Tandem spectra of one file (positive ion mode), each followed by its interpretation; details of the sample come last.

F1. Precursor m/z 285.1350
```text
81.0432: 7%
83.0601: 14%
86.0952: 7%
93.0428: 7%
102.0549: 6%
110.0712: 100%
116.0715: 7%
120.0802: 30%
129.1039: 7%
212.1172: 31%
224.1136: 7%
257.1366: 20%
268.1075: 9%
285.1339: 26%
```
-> Tentatively CYCLO(-HIS-PHE), O=C1NC(Cc2cnc[nH]2)C(=O)NC1Cc1ccccc1 or a related isomer (C15H16N4O2, [M+H]+). Likely class: Carboxylic acids and derivatives. Observed at 1.9 min.
Fragment ions: 83.0601: C4H7N2+; 102.0549: C4H8NO2+; 110.0712: C5H8N3+; 116.0715: C5H10NO2+; 120.0802: C8H10N+; 212.1172: C13H14N3+ (loss of C2H3NO2); 268.1075: C15H14N3O2+ (loss of NH3); 285.1339: C15H17N4O2+ (precursor)
Possible structures for C15H16N4O2 [M+H]+ (probability): CYCLO(-HIS-PHE), O=C1NC(Cc2cnc[nH]2)C(=O)NC1Cc1ccccc1, p=0.60; something else, p=0.40

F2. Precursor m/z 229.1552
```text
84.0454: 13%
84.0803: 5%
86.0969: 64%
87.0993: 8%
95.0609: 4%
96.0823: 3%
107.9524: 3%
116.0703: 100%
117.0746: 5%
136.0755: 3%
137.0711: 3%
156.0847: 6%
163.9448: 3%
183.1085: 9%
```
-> C11H21N2O3+; most likely C11H20N2O3 as [M+H]+. No structure assigned. This scan alone may not settle the call. Observed at 1.9 min.
Fragment ions: 84.0803: C5H10N+; 86.0969: C5H12N+; 116.0703: C5H10NO2+

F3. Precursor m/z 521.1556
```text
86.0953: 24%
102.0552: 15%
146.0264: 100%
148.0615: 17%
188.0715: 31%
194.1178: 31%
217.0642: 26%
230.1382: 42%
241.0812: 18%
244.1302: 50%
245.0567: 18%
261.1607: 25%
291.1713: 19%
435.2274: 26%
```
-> Tentative composition C19H29N4O11S+. Observed at 2.0 min.
Fragment ions: 102.0552: C4H8NO2+; 146.0264: C5H8NO2S+; 188.0715: C11H10NO2+; 194.1178: C11H16NO2+; 230.1382: C11H20NO4+; 241.0812: C10H13N2O5+; 245.0567: C12H9N2O4+; 261.1607: C15H21N2O2+; 291.1713: C16H23N2O3+

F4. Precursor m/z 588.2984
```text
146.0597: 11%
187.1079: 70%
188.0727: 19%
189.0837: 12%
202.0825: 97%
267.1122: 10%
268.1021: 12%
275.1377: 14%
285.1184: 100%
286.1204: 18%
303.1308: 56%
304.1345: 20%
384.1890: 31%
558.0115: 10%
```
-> C24H42N7O10+; most likely C24H41N7O10 as [M+H]+. No structure assigned. Observed at 2.0 min.
Fragment ions: 146.0597: C9H8NO+; 187.1079: C8H15N2O3+; 267.1122: C16H15N2O2+; 268.1021: C9H18NO8+; 303.1308: C11H19N4O6+

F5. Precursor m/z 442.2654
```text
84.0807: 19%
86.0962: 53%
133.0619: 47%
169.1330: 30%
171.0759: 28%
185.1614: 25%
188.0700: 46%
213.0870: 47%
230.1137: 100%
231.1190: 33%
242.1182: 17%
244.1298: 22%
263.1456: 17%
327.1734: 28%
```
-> Tentative composition C20H36N5O6+. Observed at 2.0 min.
Fragment ions: 84.0807: C5H10N+; 86.0962: C5H12N+; 169.1330: C9H17N2O+; 171.0759: C7H11N2O3+; 188.0700: C11H10NO2+; 213.0870: C9H13N2O4+; 230.1137: C9H16N3O4+; 242.1182: C15H16NO2+; 244.1298: C10H18N3O4+

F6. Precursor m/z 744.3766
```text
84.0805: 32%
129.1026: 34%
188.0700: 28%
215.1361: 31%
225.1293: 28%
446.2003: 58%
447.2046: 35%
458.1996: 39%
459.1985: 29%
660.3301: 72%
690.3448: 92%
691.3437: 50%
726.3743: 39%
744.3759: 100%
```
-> Precursor loses 3 H2O to 690.3448. Fragments with one fitting formula: 129.1026 C6H13N2O+, 84.0805 C5H10N+. No formula scored well. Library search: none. Observed at 2.1 min.

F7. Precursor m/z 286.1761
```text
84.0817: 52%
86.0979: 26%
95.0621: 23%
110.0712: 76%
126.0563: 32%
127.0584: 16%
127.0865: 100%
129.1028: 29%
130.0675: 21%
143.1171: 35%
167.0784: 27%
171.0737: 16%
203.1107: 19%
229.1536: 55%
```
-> Tentative composition C13H24N3O4+. Observed at 2.1 min.

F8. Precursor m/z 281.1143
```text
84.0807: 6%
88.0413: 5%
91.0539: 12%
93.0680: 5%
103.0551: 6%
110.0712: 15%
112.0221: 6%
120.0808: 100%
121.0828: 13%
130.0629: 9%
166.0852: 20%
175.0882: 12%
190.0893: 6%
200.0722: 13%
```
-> Tentatively Asp-Phe, NC(CC(=O)O)C(=O)NC(Cc1ccccc1)C(=O)O or a related isomer (C13H16N2O5, [M+H]+). Likely class: Carboxylic acids and derivatives. This scan alone may not settle the call. Observed at 2.1 min.
Fragment ions: 84.0807: C5H10N+; 91.0539: C7H7+; 103.0551: C8H7+; 120.0808: C8H10N+
Possible structures for C13H16N2O5 [M+H]+ (probability): Asp-Phe, NC(CC(=O)O)C(=O)NC(Cc1ccccc1)C(=O)O, p=0.52; H-phe-asp-oh, NC(Cc1ccccc1)C(=O)NC(CC(=O)O)C(=O)O, p=0.19; beta-aspartyl-phenylalanine, NC(CC(=O)NC(Cc1ccccc1)C(=O)O)C(=O)O, p=0.03; something else, p=0.26

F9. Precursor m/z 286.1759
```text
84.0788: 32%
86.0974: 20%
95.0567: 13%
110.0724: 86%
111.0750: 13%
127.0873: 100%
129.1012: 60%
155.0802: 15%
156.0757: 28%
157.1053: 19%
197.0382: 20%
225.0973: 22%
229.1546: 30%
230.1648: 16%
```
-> Tentative composition C13H24N3O4+. Observed at 2.1 min.

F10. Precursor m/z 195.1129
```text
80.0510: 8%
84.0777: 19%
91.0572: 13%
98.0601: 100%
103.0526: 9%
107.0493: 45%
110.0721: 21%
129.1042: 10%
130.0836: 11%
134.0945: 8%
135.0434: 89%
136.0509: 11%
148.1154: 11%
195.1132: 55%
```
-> Ion formula C10H15N2O2+; adduct and structure open. This scan alone may not settle the call. Observed at 2.1 min.
Fragment ions: 98.0601: C5H8NO+ (loss of C5H7NO); 107.0493: C7H7O+ (loss of C3H8N2O); 135.0434: C8H7O2+ (loss of C2H8N2); 136.0509: C8H8O2+•; 195.1132: C10H15N2O2+ (precursor)

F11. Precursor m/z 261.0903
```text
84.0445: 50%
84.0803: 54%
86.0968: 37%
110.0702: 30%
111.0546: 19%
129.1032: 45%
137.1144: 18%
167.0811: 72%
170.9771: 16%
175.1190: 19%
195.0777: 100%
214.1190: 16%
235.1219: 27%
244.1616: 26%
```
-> Tentative composition C10H17N2O4S+. This scan alone may not settle the call. Observed at 2.1 min.

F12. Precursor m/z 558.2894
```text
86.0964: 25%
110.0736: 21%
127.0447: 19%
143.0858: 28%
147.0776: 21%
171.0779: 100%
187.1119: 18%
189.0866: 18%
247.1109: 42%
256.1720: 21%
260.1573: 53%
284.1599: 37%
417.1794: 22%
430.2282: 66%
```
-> C23H40N7O9+; most likely C23H39N7O9 as [M+H]+. No structure assigned. This scan alone may not settle the call. Observed at 2.1 min.
Fragment ions: 86.0964: C5H12N+; 143.0858: C11H11+; 187.1119: C13H15O+; 189.0866: C7H13N2O4+; 247.1109: C18H15O+; 284.1599: C13H22N3O4+; 430.2282: C18H32N5O7+

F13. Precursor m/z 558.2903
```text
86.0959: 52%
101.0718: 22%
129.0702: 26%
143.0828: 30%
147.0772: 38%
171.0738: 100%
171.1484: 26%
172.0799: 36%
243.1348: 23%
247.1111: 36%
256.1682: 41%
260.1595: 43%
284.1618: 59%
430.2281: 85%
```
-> Tentative composition C23H40N7O9+. This scan alone may not settle the call. Observed at 2.1 min.
Fragment ions: 86.0959: C5H12N+; 101.0718: C4H9N2O+; 129.0702: C10H9+; 147.0772: C5H11N2O3+; 171.1484: C9H19N2O+; 247.1111: C18H15O+; 260.1595: C11H22N3O4+

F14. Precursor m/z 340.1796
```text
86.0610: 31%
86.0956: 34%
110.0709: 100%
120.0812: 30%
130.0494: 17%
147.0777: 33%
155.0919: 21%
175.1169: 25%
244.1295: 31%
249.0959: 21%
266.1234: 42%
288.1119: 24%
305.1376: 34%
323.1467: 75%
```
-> Fragments with one fitting formula: 155.0919 C6H11N4O+, 130.0494 C5H8NO3+, 120.0812 C8H10N+, 110.0709 C5H8N3+, 86.0956 C5H12N+. No formula scored well. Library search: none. Observed at 2.2 min.

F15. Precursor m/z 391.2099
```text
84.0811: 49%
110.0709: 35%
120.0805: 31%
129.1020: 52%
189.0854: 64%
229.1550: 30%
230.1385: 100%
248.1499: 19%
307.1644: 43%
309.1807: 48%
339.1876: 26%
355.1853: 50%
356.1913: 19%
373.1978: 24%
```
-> Tentative composition C17H31N2O8+. This scan alone may not settle the call. Observed at 2.2 min.
Fragment ions: 84.0811: C5H10N+; 120.0805: C8H10N+; 129.1020: C6H13N2O+; 229.1550: C11H21N2O3+; 230.1385: C11H20NO4+; 248.1499: C11H22NO5+; 307.1644: C16H23N2O4+ (loss of CH8O4); 309.1807: C16H25N2O4+ (loss of CH6O4); 355.1853: C17H27N2O6+ (loss of 2 H2O); 373.1978: C17H29N2O7+ (loss of H2O)
Possible structures for C17H30N2O8 [M+H]+ (probability): CC(C)CC(NCC(=O)C(O)C(O)C(O)CO)C(=O)N1CCCC1C(=O)O (in silico), p=0.11; something else, p=0.89

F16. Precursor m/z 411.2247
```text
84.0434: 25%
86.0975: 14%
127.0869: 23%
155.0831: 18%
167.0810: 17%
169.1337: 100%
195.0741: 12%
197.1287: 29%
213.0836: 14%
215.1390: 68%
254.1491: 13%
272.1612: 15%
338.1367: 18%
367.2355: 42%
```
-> Tentative composition C19H31N4O6+. This scan alone may not settle the call. Observed at 2.9 min.
Fragment ions: 127.0869: C6H11N2O+; 167.0810: C8H11N2O2+; 169.1337: C9H17N2O+; 197.1287: C10H17N2O2+; 213.0836: C4H13N4O6+; 215.1390: C10H19N2O3+; 254.1491: C12H20N3O3+; 272.1612: C12H22N3O4+; 367.2355: C18H31N4O4+ (loss of CO2)

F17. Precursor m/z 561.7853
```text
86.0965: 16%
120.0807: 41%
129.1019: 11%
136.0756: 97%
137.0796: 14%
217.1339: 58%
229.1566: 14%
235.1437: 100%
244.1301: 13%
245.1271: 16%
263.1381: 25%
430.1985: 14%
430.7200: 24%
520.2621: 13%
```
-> Fragments with one fitting formula: 120.0807 C8H10N+, 86.0965 C5H12N+. No formula scored well. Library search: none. Observed at 2.9 min.

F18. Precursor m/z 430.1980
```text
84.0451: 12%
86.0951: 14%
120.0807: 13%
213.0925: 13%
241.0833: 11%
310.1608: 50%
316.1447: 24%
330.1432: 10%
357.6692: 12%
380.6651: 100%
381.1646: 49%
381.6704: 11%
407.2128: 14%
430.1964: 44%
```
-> Fragments with one fitting formula: 120.0807 C8H10N+, 84.0451 C4H6NO+. No formula scored well. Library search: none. Observed at 2.9 min.

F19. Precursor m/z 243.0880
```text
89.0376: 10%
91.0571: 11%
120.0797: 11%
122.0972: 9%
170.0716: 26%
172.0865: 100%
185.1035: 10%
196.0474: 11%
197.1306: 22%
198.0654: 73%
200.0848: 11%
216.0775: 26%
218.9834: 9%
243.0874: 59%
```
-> Tentatively lumichrome, Cc1cc2nc3[nH]c(=O)[nH]c(=O)c3nc2cc1C (C12H10N4O2, [M+H]+). Observed at 3.0 min.
Fragment ions: 89.0376: C7H5+; 170.0716: C10H8N3+ (loss of C2H3NO2); 172.0865: C10H10N3+ (loss of C2HNO2); 198.0654: C11H8N3O+ (loss of CH3NO); 216.0775: C11H10N3O2+ (loss of HCN); 243.0874: C12H11N4O2+ (precursor)
Possible structures for C12H10N4O2 [M+H]+ (probability): lumichrome, Cc1cc2nc3[nH]c(=O)[nH]c(=O)c3nc2cc1C, p=0.56; 7,9-dimethyl-1H-benzo[g]pteridine-2,4-dione, Cc1cc(C)c2nc3[nH]c(=O)[nH]c(=O)c3nc2c1, p=0.03; something else, p=0.41

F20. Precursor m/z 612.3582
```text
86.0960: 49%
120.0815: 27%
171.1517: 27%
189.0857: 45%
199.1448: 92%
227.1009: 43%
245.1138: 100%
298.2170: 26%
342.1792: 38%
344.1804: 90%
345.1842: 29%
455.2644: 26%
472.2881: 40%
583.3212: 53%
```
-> Fragments with one fitting formula: 120.0815 C8H10N+, 86.0960 C5H12N+. No formula scored well. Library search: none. Observed at 3.3 min.

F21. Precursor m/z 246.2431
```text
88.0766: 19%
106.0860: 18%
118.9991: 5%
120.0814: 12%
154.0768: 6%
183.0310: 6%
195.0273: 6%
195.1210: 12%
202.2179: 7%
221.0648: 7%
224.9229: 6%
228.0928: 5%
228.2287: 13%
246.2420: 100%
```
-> Tentative composition C14H32NO2+. Observed at 3.6 min.

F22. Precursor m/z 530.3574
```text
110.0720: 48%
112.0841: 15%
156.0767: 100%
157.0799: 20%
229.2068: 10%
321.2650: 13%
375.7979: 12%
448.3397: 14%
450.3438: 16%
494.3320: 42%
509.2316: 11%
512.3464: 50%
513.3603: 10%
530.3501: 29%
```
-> Tentatively His-CDCA, CC(CCC(=O)NC(Cc1cnc[nH]1)C(=O)O)C1CCC2C3C(O)CC4CC(O)CCC4(C)C3CCC12C or a related isomer (C30H47N3O5, [M+H]+). Observed at 3.9 min.
Fragment ions: 110.0720: C5H8N3+; 156.0767: C6H10N3O2+; 321.2650: C17H37O5+; 448.3397: C27H46NO4+ (loss of C3H2N2O); 450.3438: C26H46N2O4+•; 512.3464: C30H46N3O4+ (loss of H2O)
Possible structures for C30H47N3O5 [M+H]+ (probability): His-CDCA, CC(CCC(=O)NC(Cc1cnc[nH]1)C(=O)O)C1CCC2C3C(O)CC4CC(O)CCC4(C)C3CCC12C, p=0.14; something else, p=0.86

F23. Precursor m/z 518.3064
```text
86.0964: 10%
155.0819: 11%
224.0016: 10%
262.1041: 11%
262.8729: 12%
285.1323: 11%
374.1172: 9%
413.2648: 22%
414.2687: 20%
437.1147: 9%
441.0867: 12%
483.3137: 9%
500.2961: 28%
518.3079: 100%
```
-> Tentative composition C27H45NNaO7+. This ion alone may not settle the call. Observed at 4.0 min.

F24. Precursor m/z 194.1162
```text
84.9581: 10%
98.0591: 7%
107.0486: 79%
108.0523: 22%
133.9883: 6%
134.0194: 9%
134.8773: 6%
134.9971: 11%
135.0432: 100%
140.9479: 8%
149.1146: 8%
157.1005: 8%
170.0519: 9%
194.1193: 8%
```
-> Tentative composition C11H16NO2+. This scan alone may not settle the call. Observed at 4.3 min.
Fragment ions: 98.0591: C5H8NO+ (loss of C6H8O); 107.0486: C7H7O+ (loss of C4H9NO); 135.0432: C8H7O2+ (loss of C3H9N); 194.1193: C11H16NO2+ (precursor)
Possible structures for C11H16NO2 [M]+ (probability): (4-carboxyphenyl)methyl-trimethylazanium, C[N+](C)(C)Cc1ccc(C(=O)O)cc1, p=0.10; something else, p=0.90

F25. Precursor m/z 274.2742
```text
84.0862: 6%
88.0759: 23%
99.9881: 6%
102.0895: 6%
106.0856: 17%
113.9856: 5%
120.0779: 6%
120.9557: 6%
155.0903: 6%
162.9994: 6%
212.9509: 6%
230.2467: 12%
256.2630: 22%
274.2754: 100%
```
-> Tentatively Lauryldiethanolamine, CCCCCCCCCCCCN(CCO)CCO or a related isomer (C16H35NO2, [M+H]+). Observed at 4.3 min.

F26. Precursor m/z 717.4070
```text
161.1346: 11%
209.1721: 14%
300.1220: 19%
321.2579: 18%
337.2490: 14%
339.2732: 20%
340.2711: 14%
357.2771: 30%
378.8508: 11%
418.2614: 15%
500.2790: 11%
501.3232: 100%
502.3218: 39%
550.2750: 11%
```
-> Tentative composition C36H61O14+. This scan alone may not settle the call. Observed at 4.4 min.

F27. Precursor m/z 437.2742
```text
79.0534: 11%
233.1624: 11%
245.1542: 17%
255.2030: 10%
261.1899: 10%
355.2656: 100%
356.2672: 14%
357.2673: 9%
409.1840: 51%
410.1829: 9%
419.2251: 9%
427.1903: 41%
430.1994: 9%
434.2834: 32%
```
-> Tentative composition C25H41O4S+. This scan alone may not settle the call. Much of the strong signal is not assigned to this ion. Observed at 4.9 min.

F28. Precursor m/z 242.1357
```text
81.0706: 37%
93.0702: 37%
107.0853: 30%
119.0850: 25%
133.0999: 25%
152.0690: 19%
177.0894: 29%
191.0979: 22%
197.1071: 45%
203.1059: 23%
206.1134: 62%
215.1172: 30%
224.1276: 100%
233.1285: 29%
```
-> Precursor loses 2 H2O to 206.1134. No formula scored well. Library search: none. Observed at 4.9 min.

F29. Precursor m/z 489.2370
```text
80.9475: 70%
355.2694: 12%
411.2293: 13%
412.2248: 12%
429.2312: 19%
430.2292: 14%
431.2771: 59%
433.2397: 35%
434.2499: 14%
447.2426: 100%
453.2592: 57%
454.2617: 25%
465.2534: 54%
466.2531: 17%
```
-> Precursor loses HCl to 453.2592. No formula scored well. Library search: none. Observed at 4.9 min.

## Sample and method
Organism or sample type: Bifidobacterium breve
Instrument: maXis
Preparation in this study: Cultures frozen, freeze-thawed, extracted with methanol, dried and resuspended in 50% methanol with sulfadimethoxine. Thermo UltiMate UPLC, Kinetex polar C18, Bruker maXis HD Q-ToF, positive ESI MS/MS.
Sample: strain: Bifidobacterium breve HPH0326; extract: methanol; medium: reinforced clostridial medium with bile salts; method: polar C18 reverse phase, positive ESI, maXis Q-ToF; time: 72 h anaerobic incubation; material: bacterial culture
Study: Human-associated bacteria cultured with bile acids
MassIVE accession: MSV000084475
